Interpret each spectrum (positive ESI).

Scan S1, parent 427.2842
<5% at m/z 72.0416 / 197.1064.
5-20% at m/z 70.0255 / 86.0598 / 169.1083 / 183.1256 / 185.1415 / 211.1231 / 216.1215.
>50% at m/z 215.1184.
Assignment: Small ions: 169.1083 C7H13N4O+, 86.0598 C4H8NO+. No confident formula. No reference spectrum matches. tR 159 s.

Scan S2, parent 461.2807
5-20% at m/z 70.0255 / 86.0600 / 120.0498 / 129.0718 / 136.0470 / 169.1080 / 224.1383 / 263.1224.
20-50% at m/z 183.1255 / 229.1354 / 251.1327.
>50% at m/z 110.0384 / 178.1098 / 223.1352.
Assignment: Small ions: 169.1080 C7H13N4O+, 86.0600 C4H8NO+. No confident formula. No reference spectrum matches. tR 161 s.

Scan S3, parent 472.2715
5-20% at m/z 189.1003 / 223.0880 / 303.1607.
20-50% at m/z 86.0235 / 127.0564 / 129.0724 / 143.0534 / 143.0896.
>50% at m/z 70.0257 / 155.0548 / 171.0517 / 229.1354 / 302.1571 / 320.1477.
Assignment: Small ions: 86.0235 C3H4NO2+. No confident formula. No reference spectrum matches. tR 166 s.

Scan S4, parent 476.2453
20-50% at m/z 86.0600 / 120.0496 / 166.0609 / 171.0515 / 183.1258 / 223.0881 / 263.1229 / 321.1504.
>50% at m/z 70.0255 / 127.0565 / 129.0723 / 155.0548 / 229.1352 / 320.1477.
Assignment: Small ions: 86.0600 C4H8NO+. No confident formula. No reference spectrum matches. tR 167 s.

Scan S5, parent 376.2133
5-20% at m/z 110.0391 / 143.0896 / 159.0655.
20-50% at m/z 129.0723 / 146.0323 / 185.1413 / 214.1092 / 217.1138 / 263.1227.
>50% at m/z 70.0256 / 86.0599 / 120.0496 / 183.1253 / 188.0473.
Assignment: Small ions: 86.0599 C4H8NO+. No confident formula. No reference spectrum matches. tR 168 s.

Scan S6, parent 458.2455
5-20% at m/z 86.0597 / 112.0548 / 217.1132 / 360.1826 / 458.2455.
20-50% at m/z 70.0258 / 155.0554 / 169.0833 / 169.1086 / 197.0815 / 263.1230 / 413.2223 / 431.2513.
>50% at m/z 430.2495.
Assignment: Precursor loses CO to 430.2495, CH3NO to 413.2223. Small ions: 86.0597 C4H8NO+. No confident formula. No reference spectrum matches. tR 170 s.

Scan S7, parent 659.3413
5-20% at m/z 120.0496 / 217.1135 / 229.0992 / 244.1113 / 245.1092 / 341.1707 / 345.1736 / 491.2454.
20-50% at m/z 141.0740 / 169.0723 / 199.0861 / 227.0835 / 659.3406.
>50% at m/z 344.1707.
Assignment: Ion formula probably C32H47N6O9+. This spectrum alone may not be enough to confirm it. (p = 0.70). tR 177 s.
Annotated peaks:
- m/z 169.0723 C6H9N4O2+
- m/z 199.0861 C12H11N2O+
- m/z 244.1113 C18H14N+
- m/z 245.1092 C5H17N4O7+
- m/z 491.2454 C19H35N6O9+
- m/z 659.3406 C32H47N6O9+ precursor
Structure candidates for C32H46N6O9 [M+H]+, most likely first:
- CC(N)C(=O)N1CCCC1C(=O)NC(Cc1ccccc1)C(=O)N1CCCC1C(=O)NC(CCC(=O)O)C(=O)NC(C(=O)O)C(C)C (in silico) (0.15)
- not listed (0.85)

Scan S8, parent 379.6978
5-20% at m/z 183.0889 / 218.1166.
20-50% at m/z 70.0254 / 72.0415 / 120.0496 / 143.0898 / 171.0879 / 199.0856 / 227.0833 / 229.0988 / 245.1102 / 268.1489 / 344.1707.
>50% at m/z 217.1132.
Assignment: No confident formula. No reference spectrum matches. tR 183 s.

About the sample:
Organism or sample type: Paenibacillus
MS platform: impact HD
Preparation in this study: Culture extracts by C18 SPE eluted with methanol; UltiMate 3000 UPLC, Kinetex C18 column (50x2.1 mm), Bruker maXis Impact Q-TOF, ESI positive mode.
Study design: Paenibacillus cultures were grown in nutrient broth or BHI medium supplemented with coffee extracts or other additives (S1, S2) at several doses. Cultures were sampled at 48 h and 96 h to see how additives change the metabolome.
Treatment: coffee extract
Material: bacterial culture extract
Time: 48 h
Medium: BHI
Data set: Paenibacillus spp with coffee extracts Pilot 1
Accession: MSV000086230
